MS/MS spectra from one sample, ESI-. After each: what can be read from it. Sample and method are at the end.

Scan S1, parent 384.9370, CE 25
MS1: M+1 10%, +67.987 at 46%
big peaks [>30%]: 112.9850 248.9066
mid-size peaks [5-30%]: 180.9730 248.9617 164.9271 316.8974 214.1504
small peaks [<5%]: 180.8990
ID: Likely inorganic or metal-containing ion. Estimated probability 0.80. RT 2.4 min.

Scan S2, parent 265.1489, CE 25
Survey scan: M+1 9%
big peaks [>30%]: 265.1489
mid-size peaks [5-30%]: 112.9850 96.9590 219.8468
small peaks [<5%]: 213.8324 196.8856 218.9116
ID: Best ion formula, uncertain: C12H25O4S-. RT 2.5 min.

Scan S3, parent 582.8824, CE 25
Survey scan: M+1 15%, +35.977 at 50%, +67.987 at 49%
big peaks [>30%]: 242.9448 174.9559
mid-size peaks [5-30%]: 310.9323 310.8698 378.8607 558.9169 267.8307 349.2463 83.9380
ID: Likely inorganic or metal-containing ion. Estimated probability 0.80. RT 2.5 min.

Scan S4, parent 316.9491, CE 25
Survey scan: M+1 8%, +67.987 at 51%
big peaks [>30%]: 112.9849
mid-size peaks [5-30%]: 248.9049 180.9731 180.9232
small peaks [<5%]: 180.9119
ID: Likely inorganic or metal-containing ion. Estimated probability 0.80. RT 2.4 min.

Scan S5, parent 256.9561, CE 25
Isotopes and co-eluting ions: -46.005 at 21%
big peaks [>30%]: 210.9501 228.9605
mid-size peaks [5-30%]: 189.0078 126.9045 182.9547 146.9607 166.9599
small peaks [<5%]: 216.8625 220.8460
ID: Likely inorganic or metal-containing ion. Estimated probability 0.80. RT 2.4 min.

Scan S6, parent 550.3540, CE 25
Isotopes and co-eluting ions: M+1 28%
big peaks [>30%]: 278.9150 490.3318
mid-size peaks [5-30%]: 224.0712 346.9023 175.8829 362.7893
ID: Best ion formula, uncertain: C27H53NO8P-. A better scan would help confirm this. Much of the strong signal is not assigned to this ion. RT 2.4 min.

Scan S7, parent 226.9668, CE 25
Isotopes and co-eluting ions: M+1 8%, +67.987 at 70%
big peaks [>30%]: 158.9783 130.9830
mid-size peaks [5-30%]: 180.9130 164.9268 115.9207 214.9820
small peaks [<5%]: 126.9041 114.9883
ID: Likely inorganic or metal-containing ion. Estimated probability 0.80. RT 2.4 min.

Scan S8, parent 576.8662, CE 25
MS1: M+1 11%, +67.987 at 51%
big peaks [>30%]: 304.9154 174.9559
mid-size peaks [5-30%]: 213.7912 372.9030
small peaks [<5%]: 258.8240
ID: Likely inorganic or metal-containing ion. Estimated probability 0.65. RT 2.5 min.

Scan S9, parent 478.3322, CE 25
big peaks [>30%]: 281.2501 [C18H33O2- (C6H16NO4P lost)]
mid-size peaks [5-30%]: 274.9047 213.8760 224.0709 [C7H15NO5P-] 168.0432 [C4H11NO4P-] 76.0669 111.0778
ID: Best ion formula, uncertain: C24H49NO6P-. Another ion of the same compound would help confirm this. Estimated probability 0.64. The spectrum may be mixed. RT 2.4 min.

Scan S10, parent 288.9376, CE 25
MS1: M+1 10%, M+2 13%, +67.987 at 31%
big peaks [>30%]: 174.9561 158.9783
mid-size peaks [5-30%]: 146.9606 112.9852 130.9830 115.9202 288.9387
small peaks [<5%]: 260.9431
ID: Likely inorganic or metal-containing ion. Estimated probability 0.80. RT 2.4 min.

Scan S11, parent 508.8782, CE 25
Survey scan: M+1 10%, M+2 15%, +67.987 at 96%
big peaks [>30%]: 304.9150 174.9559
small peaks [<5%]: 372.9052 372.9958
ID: Likely inorganic or metal-containing ion. Estimated probability 0.80. RT 2.4 min.

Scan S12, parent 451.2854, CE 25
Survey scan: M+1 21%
big peaks [>30%]: 283.2654 [C18H35O2- (C4H9O5P lost)]
mid-size peaks [5-30%]: 451.2921 167.0123 [C4H8O5P-] 82.0929
ID: Best ion formula, uncertain: C22H44O7P-. Likely class: Glycerophospholipids. Estimated probability 0.70. RT 2.5 min.
Possible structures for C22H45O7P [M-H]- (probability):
  CCCCCCCCCCCCCCCCCC(=O)OCC(O)COP(=O)(O)OC, p=0.46
  (2-methoxy-3-phosphonooxypropyl) octadecanoate, CCCCCCCCCCCCCCCCCC(=O)OCC(COP(=O)(O)O)OC, p=0.05
  something else, p=0.49

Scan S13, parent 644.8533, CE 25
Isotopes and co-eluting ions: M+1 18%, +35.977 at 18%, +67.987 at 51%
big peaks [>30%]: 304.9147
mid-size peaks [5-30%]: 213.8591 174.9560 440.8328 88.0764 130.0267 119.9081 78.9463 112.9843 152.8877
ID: Likely inorganic or metal-containing ion. Estimated probability 0.80. RT 2.4 min.

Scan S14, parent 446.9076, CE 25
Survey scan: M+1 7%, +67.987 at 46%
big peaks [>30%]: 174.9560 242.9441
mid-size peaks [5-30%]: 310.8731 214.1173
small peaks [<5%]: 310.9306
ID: Likely inorganic or metal-containing ion. Estimated probability 0.80. RT 2.4 min.

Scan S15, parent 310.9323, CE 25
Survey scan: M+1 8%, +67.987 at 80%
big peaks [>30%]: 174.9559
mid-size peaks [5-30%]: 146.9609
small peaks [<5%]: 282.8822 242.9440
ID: Likely inorganic or metal-containing ion. Estimated probability 0.80. RT 2.4 min.

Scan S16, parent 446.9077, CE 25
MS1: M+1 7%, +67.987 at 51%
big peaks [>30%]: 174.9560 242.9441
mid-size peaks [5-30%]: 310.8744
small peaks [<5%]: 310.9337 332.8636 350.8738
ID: Likely inorganic or metal-containing ion. Estimated probability 0.80. RT 2.5 min.

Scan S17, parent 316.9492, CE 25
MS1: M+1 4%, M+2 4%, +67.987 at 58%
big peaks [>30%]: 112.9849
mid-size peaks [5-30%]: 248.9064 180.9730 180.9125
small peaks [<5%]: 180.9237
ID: Likely inorganic or metal-containing ion. Estimated probability 0.80. RT 2.5 min.

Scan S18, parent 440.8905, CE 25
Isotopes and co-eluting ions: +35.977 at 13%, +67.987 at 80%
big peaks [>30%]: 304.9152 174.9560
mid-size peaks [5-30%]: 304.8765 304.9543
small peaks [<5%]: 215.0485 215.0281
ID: Likely inorganic or metal-containing ion. A better scan would help confirm this. Estimated probability 0.78. RT 2.4 min.

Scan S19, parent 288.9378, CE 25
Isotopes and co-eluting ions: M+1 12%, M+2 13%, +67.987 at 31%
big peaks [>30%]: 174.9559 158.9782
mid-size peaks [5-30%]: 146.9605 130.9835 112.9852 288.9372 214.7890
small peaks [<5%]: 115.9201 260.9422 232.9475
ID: Likely inorganic or metal-containing ion. Estimated probability 0.80. RT 2.5 min.

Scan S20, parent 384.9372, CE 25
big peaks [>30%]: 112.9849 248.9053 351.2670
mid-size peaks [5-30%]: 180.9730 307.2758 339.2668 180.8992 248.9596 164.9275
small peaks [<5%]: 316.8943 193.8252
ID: Likely inorganic or metal-containing ion. Estimated probability 0.80. The spectrum may be mixed. RT 2.5 min.

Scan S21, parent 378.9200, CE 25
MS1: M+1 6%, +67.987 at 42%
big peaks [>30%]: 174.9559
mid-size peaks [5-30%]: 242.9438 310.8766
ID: Likely inorganic or metal-containing ion. Estimated probability 0.80. RT 2.4 min.

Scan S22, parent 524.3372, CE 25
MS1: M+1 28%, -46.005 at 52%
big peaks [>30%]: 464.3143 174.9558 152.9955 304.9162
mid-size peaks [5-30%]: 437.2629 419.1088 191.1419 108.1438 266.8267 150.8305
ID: Composition C25H51NO8P-; not identified further. A better scan would help confirm this. Much of the strong signal is not assigned to this ion. RT 2.4 min.

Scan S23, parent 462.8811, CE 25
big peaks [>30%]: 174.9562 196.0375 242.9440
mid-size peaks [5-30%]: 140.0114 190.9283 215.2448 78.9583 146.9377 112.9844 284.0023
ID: Likely inorganic or metal-containing ion. A better scan would help confirm this. Estimated probability 0.78. The spectrum may be mixed. RT 2.5 min.

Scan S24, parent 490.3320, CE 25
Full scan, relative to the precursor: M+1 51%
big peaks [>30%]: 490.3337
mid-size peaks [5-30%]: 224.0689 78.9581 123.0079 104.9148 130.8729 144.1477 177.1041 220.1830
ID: Composition C25H49NO6P-; not identified further. A better scan would help confirm this. RT 2.3 min.

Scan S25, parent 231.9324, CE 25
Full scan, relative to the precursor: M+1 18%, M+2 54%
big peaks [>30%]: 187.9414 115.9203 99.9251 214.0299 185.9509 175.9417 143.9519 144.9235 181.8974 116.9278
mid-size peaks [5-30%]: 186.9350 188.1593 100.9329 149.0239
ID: Likely inorganic or metal-containing ion. A better scan would help confirm this. Estimated probability 0.78. RT 2.5 min.

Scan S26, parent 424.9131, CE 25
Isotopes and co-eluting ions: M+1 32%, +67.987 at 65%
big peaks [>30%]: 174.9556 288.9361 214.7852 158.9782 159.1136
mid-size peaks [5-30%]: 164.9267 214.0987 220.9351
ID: Likely inorganic or metal-containing ion. Estimated probability 0.80. RT 2.5 min.

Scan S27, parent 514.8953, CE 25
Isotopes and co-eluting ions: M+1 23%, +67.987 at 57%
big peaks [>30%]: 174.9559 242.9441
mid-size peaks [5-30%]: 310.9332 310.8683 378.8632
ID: Likely inorganic or metal-containing ion. Estimated probability 0.80. RT 2.4 min.

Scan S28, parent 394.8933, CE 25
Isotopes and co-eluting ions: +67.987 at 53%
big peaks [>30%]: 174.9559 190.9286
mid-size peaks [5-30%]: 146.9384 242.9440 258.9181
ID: Likely inorganic or metal-containing ion. Estimated probability 0.80. RT 2.4 min.

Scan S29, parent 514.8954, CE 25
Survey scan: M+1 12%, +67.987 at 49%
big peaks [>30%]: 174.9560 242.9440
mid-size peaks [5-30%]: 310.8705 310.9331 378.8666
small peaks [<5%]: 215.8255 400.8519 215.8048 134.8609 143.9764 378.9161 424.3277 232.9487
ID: Likely inorganic or metal-containing ion. Estimated probability 0.80. RT 2.5 min.

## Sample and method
Organism or sample type: Homo sapiens
Mass spectrometer: ABI Sciex 6600 TripleTOF
Study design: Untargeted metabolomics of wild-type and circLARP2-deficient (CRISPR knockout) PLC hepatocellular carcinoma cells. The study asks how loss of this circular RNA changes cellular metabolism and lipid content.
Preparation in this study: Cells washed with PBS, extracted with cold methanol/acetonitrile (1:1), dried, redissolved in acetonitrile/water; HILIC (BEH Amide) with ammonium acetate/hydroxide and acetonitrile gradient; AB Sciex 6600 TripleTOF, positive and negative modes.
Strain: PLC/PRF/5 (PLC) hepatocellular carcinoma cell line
Genotype: circLARP2 knockout
Material: Cultured cells
Sample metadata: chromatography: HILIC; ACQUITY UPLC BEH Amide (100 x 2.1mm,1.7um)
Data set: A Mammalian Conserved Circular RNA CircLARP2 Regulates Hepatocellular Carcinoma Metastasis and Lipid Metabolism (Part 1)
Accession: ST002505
